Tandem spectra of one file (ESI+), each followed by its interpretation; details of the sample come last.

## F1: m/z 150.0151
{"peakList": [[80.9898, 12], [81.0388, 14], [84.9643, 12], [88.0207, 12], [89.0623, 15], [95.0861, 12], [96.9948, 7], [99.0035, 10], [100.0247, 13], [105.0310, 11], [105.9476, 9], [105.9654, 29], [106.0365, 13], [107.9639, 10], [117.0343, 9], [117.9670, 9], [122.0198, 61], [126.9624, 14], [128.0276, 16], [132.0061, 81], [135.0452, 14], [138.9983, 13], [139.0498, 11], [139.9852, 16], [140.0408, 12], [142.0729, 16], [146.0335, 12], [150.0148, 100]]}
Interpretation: Neutral losses: H2O to 132.0061, CO to 122.0198. No formula scored well. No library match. It comes off at 3.4 min.

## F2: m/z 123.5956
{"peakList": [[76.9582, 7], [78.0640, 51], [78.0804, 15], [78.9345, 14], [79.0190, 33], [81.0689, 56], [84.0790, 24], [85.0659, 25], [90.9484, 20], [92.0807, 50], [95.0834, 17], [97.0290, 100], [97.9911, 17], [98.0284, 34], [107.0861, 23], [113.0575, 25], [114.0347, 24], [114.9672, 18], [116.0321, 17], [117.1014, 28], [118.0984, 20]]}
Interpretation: No formula scored well. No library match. It comes off at 3.4 min.

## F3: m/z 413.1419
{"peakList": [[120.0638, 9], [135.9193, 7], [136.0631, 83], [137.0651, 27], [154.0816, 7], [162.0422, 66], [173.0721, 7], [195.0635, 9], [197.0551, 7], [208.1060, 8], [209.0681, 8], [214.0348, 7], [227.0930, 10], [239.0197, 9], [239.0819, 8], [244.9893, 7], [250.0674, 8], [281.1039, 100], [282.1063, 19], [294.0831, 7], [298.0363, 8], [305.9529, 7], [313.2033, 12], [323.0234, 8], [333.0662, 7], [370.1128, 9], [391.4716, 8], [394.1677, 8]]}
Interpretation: Tentatively N6-Threonylcarbamoyladenosine, CC(O)C(NC(=O)Nc1ncnc2c1ncn2C1OC(CO)C(O)C1O)C(=O)O (C15H20N6O8, [M+H]+). Likely class: Purine nucleosides. It comes off at 3.4 min.
Annotated peaks: 136.0631 C5H6N5+; 162.0422 C6H4N5O+; 173.0721 C10H9N2O+; 195.0635 C6H7N6O2+; 209.0681 C8H9N4O3+; 214.0348 C8H8NO6+ (C7H13N5O2 lost); 239.0197 C10H7O7+ (C5H14N6O lost); 250.0674 C7H12N3O7+ (C8H9N3O lost); 294.0831 C11H12N5O5+ (C4H9NO3 lost)
Structure candidates for C15H20N6O8 [M+H]+, most likely first: N6-Threonylcarbamoyladenosine, CC(O)C(NC(=O)Nc1ncnc2c1ncn2C1OC(CO)C(O)C1O)C(=O)O: 0.63; CC(O)C(NC(=O)Nc1ncnc2c1ncn2C1(CO)OCC(O)C1O)C(=O)O: 0.05; CC(O)C(NC(=O)Nc1ncnc2c1ncn2C1(O)COC(CO)C1O)C(=O)O: 0.03; not listed: 0.29

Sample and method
Organism: Mus musculus
Mass spectrometer: maXis 4G
Preparation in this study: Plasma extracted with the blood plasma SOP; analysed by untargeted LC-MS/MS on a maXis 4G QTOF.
Sample: group: germ-free mouse
Dataset: Nobel twin study blood plasma
Keywords: blood, serum, twins, NAFLD, Cirrhosis
